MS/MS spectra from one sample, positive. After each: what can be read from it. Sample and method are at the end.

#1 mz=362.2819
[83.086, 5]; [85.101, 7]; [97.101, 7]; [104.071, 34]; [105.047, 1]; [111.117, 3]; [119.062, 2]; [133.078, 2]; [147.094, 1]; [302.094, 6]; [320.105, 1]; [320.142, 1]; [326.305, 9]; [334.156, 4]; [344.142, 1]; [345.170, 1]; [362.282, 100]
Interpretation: Ion formula probably C21H41KNO+. Another ion of the same compound would help confirm this. Retention time: 5.2 min.

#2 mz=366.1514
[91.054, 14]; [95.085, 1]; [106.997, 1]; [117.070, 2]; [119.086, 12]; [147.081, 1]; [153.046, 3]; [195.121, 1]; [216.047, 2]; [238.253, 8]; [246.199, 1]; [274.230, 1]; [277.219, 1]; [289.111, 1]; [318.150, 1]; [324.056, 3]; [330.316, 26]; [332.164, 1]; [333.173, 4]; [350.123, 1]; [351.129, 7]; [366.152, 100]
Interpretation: The ion is C22H24NO2S+. Another ion of the same compound would help confirm this. Retention time: 5.3 min.

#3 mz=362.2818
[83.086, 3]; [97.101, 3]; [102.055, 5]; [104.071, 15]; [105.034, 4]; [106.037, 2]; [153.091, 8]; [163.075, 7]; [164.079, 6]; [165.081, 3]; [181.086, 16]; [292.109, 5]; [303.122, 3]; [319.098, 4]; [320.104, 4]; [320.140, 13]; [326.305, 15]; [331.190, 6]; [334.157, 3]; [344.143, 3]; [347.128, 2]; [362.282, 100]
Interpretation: Neutral losses: HCl to 326.305. By mass alone: 104.071 C4H10NO2+, 102.055 C4H8NO2+, 97.101 C7H13+, 83.086 C6H11+. Retention time: 5.3 min.

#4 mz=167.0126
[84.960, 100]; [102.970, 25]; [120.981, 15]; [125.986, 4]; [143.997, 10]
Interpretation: Likely inorganic or metal-containing ion. Retention time: 5.3 min.

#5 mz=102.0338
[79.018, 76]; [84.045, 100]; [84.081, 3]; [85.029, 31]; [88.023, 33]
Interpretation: Unassigned. Retention time: 5.4 min.

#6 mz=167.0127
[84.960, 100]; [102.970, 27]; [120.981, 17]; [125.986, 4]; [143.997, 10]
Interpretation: Likely inorganic or metal-containing ion. Retention time: 5.4 min.

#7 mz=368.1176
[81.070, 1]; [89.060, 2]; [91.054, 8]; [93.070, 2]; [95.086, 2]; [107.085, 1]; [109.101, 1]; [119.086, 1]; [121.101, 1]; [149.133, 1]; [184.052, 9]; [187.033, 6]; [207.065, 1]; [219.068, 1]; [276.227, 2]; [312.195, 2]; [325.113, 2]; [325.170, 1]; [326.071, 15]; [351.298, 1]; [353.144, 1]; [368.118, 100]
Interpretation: Ranked ion formulas (unconfirmed): C13H22NO11+ (81% of fragment height). If C13H22NO11+: peaks explained: 326.071 C10H16NO11+, 325.113 C12H21O10+, 207.065 C11H11O4+, 149.133 C11H17+, 121.101 C9H13+, 119.086 C9H11+, 109.101 C8H13+, 107.085 C8H11+, 95.086 C7H11+, 93.070 C7H9+, 91.054 C7H7+, 89.060 C4H9O2+, 81.070 C6H9+. Neutral losses: C3H6 to 326.071, HNCO to 325.113. Retention time: 5.5 min.

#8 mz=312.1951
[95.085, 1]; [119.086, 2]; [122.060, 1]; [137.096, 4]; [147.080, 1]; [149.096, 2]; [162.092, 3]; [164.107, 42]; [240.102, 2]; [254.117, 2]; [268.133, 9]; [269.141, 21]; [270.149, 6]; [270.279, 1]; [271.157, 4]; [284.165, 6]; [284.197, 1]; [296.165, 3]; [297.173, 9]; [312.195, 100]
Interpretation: [M+H]+ of C20H25NO2; a weak lead is CC1=CC(=O)C(C(C)C)=CC1=Nc1cc(C(C)C)c(O)cc1C or something close to it. Retention time: 5.5 min.
Possible structures for C20H25NO2 [M+H]+ (probability): CC1=CC(=O)C(C(C)C)=CC1=Nc1cc(C(C)C)c(O)cc1C (0.41); something else (0.59)
Fragment ions: m/z 119.086 C9H11+; m/z 137.096 C9H13O+; m/z 162.092 C10H12NO+; m/z 164.107 C10H14NO+; m/z 240.102 C15H14NO2+; m/z 254.117 C16H16NO2+; m/z 268.133 C17H18NO2+; m/z 269.141 C17H19NO2+•; m/z 270.149 C17H20NO2+; m/z 271.157 C17H21NO2+•; m/z 284.165 C18H22NO2+; m/z 296.165 C19H22NO2+; m/z 297.173 C19H23NO2+•; m/z 312.195 C20H26NO2+ precursor

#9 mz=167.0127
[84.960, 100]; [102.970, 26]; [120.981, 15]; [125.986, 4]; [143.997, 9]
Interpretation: Likely inorganic or metal-containing ion. Retention time: 5.5 min.

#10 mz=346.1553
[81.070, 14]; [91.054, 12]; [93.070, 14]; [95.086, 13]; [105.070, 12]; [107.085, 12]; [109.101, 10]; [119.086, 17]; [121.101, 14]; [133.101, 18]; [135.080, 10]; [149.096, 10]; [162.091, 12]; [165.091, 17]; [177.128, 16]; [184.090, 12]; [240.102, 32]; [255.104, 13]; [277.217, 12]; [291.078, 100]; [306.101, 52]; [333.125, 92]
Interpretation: Ion formula probably C20H25ClNO2+. A better scan would help confirm this. Some main peaks are unassigned, so the spectrum may be mixed. Retention time: 5.6 min.

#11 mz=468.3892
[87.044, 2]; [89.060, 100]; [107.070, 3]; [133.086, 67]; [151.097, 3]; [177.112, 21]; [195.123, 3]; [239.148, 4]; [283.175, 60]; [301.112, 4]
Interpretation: Likely formula C24H50O7 ([M+NH4]+, ion C24H54NO7+). Retention time: 5.7 min.
Possible structures for C24H50O7 [M+NH4]+ (probability): Hexaethylene glycol monododecyl ether, CCCCCCCCCCCCOCCOCCOCCOCCOCCOCCO (0.38); CCCCCCCCCCC(C)OCCOCCOCCOCCOCCOCCO (in silico) (0.05); something else (0.57)
Fragment ions: m/z 283.175 C12H27O7+

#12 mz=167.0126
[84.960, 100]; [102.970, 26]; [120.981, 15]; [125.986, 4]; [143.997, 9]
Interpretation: Likely inorganic or metal-containing ion. Retention time: 5.7 min.

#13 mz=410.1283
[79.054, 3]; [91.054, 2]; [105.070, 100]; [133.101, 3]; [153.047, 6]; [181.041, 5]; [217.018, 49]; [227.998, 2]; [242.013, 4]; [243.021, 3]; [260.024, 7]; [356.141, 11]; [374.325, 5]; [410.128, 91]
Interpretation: Likely formula C21H25Cl2NO3 ([M+H]+, ion C21H26Cl2NO3+). Retention time: 5.7 min.
Fragment ions: m/z 105.070 C8H9+; m/z 153.047 C9H10Cl+; m/z 181.041 C10H10ClO+; m/z 217.018 C10H11Cl2O+; m/z 260.024 C11H12Cl2NO2+; m/z 356.141 C21H23ClNO2+; m/z 410.128 C21H26Cl2NO3+ precursor

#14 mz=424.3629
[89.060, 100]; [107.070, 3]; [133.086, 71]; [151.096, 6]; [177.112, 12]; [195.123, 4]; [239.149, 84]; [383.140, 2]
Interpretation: [M+NH4]+ of C22H46O6; probably Laureth-5, CCCCCCCCCCCCOCCOCCOCCOCCOCCO or a near isomer. Class: Organooxygen compounds. Retention time: 5.7 min.
Possible structures for C22H46O6 [M+NH4]+ (probability): Laureth-5, CCCCCCCCCCCCOCCOCCOCCOCCOCCO (0.80); something else (0.20)
Fragment ions: m/z 151.096 C6H15O4+; m/z 195.123 C8H19O5+; m/z 239.149 C10H23O6+

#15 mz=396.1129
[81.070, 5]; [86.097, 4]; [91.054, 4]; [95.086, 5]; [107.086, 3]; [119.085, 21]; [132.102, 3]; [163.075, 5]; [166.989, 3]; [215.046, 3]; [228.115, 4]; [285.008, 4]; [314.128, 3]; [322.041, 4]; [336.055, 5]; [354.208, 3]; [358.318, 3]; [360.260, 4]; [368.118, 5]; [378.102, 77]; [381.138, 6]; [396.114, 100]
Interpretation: Ranked ion formulas (unconfirmed): C14H22NO12+ (73% of fragment height). If C14H22NO12+: peaks explained: 378.102 C14H20NO11+, 368.118 C13H22NO11+, 336.055 C11H14NO11+, 322.041 C10H12NO11+, 285.008 C7H9O12+, 163.075 C10H11O2+, 119.085 C9H11+, 95.086 C7H11+, 91.054 C7H7+, 86.097 C5H12N+, 81.070 C6H9+. Neutral losses: H2O to 378.102. Retention time: 5.7 min.

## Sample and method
Sample origin: Homo sapiens
Mass spectrometer: Q Exactive
Extract: methanol-water (1:1)
Clinical group: no disease reported
Method: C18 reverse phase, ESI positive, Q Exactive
Material: tooth powder
Study: phase2 1000 teeth
Accession: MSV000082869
